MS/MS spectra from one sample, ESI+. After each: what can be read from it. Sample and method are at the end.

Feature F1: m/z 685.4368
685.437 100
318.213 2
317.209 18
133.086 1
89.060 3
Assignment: Composition C42H63NaO4P+; not identified further. Another ion of the same compound would help confirm this. Observed at 11.2 min.

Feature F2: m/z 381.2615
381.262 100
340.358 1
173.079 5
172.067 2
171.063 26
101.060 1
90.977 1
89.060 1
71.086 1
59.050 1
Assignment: Best ion formula, uncertain: C20H38NaO5+. Observed at 11.2 min.
Peak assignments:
- 171.063 C6H12NaO4+
- 173.079 C6H14NaO4+
- 381.262 precursor

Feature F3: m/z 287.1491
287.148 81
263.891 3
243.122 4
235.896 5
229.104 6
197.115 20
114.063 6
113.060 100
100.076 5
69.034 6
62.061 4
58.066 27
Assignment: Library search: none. No confident formula. Low-mass fragments fit 69.034 C4H5O+, 58.066 C3H8N+. Observed at 11.2 min.

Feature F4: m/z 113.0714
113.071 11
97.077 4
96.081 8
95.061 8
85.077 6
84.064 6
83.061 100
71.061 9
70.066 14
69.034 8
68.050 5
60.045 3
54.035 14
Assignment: Ion C5H9N2O+, likely [M+H]+ of C5H8N2O; structure open. Observed at 11.2 min.
Peak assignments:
- 54.035 C3H4N+
- 68.050 C4H6N+
- 69.034 C4H5O+
- 70.066 C4H8N+
- 71.061 C3H7N2+
- 83.061 C4H7N2+
- 85.077 C4H9N2+
- 95.061 C5H7N2+
- 113.071 precursor

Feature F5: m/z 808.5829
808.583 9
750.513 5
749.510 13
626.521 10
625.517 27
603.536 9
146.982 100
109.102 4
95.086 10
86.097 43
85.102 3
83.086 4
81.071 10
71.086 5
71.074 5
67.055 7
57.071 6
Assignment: Ion C44H84NNaO8P+, likely [M+Na]+ of C44H84NO8P; structure open. Class: Glycerophospholipids. Observed at 11.3 min.
Peak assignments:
- 57.071 C4H9+
- 67.055 C5H7+
- 71.086 C5H11+
- 81.071 C6H9+
- 86.097 C5H12N+
- 95.086 C7H11+
- 109.102 C8H13+
- 146.982 C2H5NaO4P+
- 749.510 C41H75NaO8P+
- 808.583 precursor

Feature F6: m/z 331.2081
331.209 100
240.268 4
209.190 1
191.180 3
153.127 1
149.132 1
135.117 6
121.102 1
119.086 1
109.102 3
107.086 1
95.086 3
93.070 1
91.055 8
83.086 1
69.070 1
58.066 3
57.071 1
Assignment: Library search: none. No confident formula. Low-mass fragments fit 149.132 C11H17+, 135.117 C10H15+, 121.102 C9H13+, 119.086 C9H11+, 109.102 C8H13+, 107.086 C8H11+, 95.086 C7H11+, 93.070 C7H9+, 91.055 C7H7+, 83.086 C6H11+, 69.070 C5H9+, 58.066 C3H8N+, 57.071 C4H9+. Observed at 11.3 min.

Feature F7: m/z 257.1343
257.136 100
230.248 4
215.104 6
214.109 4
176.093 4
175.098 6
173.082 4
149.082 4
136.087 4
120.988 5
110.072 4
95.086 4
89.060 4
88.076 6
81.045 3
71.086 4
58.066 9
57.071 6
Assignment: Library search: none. No confident formula. Low-mass fragments fit 95.086 C7H11+, 89.060 C4H9O2+, 88.076 C4H10NO+, 81.045 C4H5N2+, 71.086 C5H11+, 58.066 C3H8N+, 57.071 C4H9+. Observed at 11.3 min.

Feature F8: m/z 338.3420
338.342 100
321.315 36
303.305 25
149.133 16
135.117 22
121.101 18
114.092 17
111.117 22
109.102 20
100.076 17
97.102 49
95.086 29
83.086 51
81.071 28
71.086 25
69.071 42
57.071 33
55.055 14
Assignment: Ion C22H44NO+, likely [M+H]+ of C22H43NO; structure open. Class: Fatty Acyls. Observed at 11.3 min.
Peak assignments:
- 55.055 C4H7+
- 57.071 C4H9+
- 69.071 C5H9+
- 71.086 C5H11+
- 81.071 C6H9+
- 83.086 C6H11+
- 95.086 C7H11+
- 97.102 C7H13+
- 100.076 C5H10NO+
- 109.102 C8H13+
- 111.117 C8H15+
- 114.092 C6H12NO+
- 121.101 C9H13+
- 135.117 C10H15+
- 149.133 C11H17+
- 303.305 C22H39+
- 321.315 C22H41O+
- 338.342 precursor

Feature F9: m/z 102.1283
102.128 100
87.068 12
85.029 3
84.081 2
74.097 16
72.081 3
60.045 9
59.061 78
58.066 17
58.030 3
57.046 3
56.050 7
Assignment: Composition C6H16N+; not identified further. Observed at 11.3 min.

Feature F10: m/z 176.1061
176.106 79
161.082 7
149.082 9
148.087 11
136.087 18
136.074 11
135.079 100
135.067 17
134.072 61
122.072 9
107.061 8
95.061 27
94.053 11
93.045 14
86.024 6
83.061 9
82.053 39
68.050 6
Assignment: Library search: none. No confident formula. Low-mass fragments fit 148.087 C8H10N3+, 136.087 C7H10N3+, 107.061 C6H7N2+, 68.050 C4H6N+. Observed at 11.3 min.

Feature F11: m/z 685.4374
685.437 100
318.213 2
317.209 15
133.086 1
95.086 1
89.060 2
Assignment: Composition C42H63NaO4P+; not identified further. Another ion of the same compound would help confirm this. Observed at 11.3 min.

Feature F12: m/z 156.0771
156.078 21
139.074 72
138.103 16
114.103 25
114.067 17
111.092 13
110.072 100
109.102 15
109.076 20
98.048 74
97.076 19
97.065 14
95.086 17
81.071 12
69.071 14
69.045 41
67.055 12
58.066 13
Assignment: Likely histidine, NC(Cc1c[nH]cn1)C(=O)O (C6H9N3O2, [M+H]+). Observed at 11.3 min.
Peak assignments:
- 58.066 C3H8N+
- 67.055 C5H7+
- 69.045 C3H5N2+
- 69.071 C5H9+
- 97.076 C5H9N2+
- 110.072 C5H8N3+ histidine immonium
- 114.067 C4H8N3O+
- 139.074 C6H9N3O+•
- 156.078 precursor
Chance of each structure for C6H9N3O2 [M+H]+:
- histidine, NC(Cc1c[nH]cn1)C(=O)O, p=0.75
- other, p=0.25

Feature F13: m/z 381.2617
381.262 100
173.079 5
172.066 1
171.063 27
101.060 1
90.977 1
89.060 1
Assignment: Best ion formula, uncertain: C20H38NaO5+. Observed at 11.3 min.
Peak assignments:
- 171.063 C6H12NaO4+
- 173.079 C6H14NaO4+
- 381.262 precursor

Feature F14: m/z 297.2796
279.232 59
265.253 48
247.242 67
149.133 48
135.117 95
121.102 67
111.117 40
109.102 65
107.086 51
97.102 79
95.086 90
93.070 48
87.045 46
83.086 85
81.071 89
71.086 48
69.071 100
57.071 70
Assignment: Tentatively the lipid FA 18:1 methyl ester (C19H36O2, [M+H]+). Observed at 11.3 min.
Peak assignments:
- 57.071 C4H9+
- 69.071 C5H9+
- 71.086 C5H11+
- 81.071 C6H9+
- 83.086 C6H11+
- 87.045 C4H7O2+
- 93.070 C7H9+
- 95.086 C7H11+
- 97.102 C7H13+
- 107.086 C8H11+
- 109.102 C8H13+
- 111.117 C8H15+
- 121.102 C9H13+
- 135.117 C10H15+
- 149.133 C11H17+
- 247.242 C18H31+
- 265.253 C18H33O+

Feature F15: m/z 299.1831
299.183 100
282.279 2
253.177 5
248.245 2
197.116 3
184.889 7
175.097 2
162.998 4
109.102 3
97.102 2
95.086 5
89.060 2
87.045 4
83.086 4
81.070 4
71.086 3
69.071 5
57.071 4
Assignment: Best ion formula, uncertain: C14H28NaO5+. Observed at 11.3 min.
Peak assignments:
- 57.071 C4H9+
- 69.071 C5H9+
- 71.086 C5H11+
- 81.070 C6H9+
- 83.086 C6H11+
- 87.045 C4H7O2+
- 89.060 C4H9O2+
- 95.086 C7H11+
- 97.102 C7H13+
- 109.102 C8H13+
- 175.097 C8H15O4+
- 197.116 C9H18NaO3+
- 253.177 C13H26NaO3+
- 299.183 precursor
Chance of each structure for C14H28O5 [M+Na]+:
- 2,3,14-trihydroxytetradecanoic acid, O=C(O)C(O)C(O)CCCCCCCCCCCO, p=0.11
- other, p=0.89

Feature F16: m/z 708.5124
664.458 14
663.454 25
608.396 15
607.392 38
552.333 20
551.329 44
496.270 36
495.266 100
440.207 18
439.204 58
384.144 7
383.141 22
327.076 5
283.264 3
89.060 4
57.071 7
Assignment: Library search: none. No confident formula. Losses from the precursor: C2H7N to 663.454. Low-mass fragments fit 57.071 C4H9+. Observed at 11.4 min.

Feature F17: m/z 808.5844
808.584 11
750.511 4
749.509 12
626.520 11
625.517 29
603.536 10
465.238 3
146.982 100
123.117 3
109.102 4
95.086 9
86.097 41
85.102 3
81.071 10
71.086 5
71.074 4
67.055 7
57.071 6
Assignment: Ion C44H84NNaO8P+, likely [M+Na]+ of C44H84NO8P; structure open. Class: Glycerophospholipids. Observed at 11.4 min.
Peak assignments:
- 57.071 C4H9+
- 67.055 C5H7+
- 71.086 C5H11+
- 81.071 C6H9+
- 86.097 C5H12N+
- 95.086 C7H11+
- 109.102 C8H13+
- 146.982 C2H5NaO4P+
- 749.509 C41H75NaO8P+
- 808.584 precursor

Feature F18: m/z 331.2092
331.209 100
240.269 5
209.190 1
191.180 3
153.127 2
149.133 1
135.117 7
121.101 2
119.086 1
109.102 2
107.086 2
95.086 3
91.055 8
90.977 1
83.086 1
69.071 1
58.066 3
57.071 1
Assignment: Best ion formula, uncertain: C13H27N6O4+. The call may need more than this one scan. Observed at 11.4 min.
Peak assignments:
- 57.071 C4H9+
- 58.066 C3H8N+
- 69.071 C5H9+
- 83.086 C6H11+
- 91.055 C7H7+
- 95.086 C7H11+
- 107.086 C8H11+
- 109.102 C8H13+
- 119.086 C9H11+
- 121.101 C9H13+
- 331.209 precursor

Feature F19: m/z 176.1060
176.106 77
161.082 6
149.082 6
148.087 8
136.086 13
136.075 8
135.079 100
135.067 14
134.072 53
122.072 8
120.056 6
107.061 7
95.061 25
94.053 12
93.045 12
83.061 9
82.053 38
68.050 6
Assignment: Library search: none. No confident formula. Low-mass fragments fit 148.087 C8H10N3+, 107.061 C6H7N2+, 68.050 C4H6N+. Observed at 11.4 min.

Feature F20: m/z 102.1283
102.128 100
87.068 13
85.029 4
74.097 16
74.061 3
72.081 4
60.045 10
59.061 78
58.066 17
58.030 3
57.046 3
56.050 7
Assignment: Composition C6H16N+; not identified further. A better scan would help confirm this. Observed at 11.4 min.

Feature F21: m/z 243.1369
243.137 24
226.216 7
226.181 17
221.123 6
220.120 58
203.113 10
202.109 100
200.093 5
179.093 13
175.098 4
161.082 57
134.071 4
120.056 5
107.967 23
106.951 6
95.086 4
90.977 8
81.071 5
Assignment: Best ion formula, uncertain: C12H15N6+. Another ion of the same compound would help confirm this. Observed at 11.4 min.
Peak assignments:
- 81.071 C6H9+
- 95.086 C7H11+
- 120.056 C6H6N3+
- 134.071 C7H8N3+
- 161.082 C8H9N4+
- 175.098 C9H11N4+
- 200.093 C10H10N5+
- 202.109 C10H12N5+
- 243.137 precursor

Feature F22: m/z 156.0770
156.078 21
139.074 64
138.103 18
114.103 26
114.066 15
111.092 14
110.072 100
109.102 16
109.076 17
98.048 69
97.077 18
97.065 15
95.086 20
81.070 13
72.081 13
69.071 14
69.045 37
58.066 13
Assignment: Likely histidine, NC(Cc1c[nH]cn1)C(=O)O (C6H9N3O2, [M+H]+). Observed at 11.4 min.
Peak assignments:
- 58.066 C3H8N+
- 69.045 C3H5N2+
- 69.071 C5H9+
- 72.081 C4H10N+
- 97.077 C5H9N2+
- 110.072 C5H8N3+ histidine immonium
- 114.066 C4H8N3O+
- 139.074 C6H9N3O+•
- 156.078 precursor
Chance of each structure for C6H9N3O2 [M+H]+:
- histidine, NC(Cc1c[nH]cn1)C(=O)O, p=0.75
- other, p=0.25

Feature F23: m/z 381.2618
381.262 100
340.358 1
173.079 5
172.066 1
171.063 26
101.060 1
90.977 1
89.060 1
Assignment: Best ion formula, uncertain: C20H38NaO5+. Observed at 11.4 min.
Peak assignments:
- 101.060 C5H9O2+
- 171.063 C6H12NaO4+
- 173.079 C6H14NaO4+
- 381.262 precursor

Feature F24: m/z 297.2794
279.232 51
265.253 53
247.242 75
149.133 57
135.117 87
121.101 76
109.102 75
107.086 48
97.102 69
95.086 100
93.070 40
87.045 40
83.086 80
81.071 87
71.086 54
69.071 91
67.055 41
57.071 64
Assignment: Tentatively the lipid FA 18:1 methyl ester (C19H36O2, [M+H]+). Observed at 11.4 min.
Peak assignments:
- 57.071 C4H9+
- 67.055 C5H7+
- 69.071 C5H9+
- 71.086 C5H11+
- 81.071 C6H9+
- 83.086 C6H11+
- 87.045 C4H7O2+
- 93.070 C7H9+
- 95.086 C7H11+
- 97.102 C7H13+
- 107.086 C8H11+
- 109.102 C8H13+
- 121.101 C9H13+
- 135.117 C10H15+
- 149.133 C11H17+
- 247.242 C18H31+
- 265.253 C18H33O+

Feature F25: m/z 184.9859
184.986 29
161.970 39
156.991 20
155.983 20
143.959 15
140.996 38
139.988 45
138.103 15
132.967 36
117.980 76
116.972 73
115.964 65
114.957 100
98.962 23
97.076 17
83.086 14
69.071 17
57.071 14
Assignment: Reads as inorganic or metal-containing ion. Observed at 11.4 min.

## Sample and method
MS platform: Q Exactive
Sample: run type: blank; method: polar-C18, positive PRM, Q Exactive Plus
Dataset: Massive UTEP BB Pos PRM 04192019
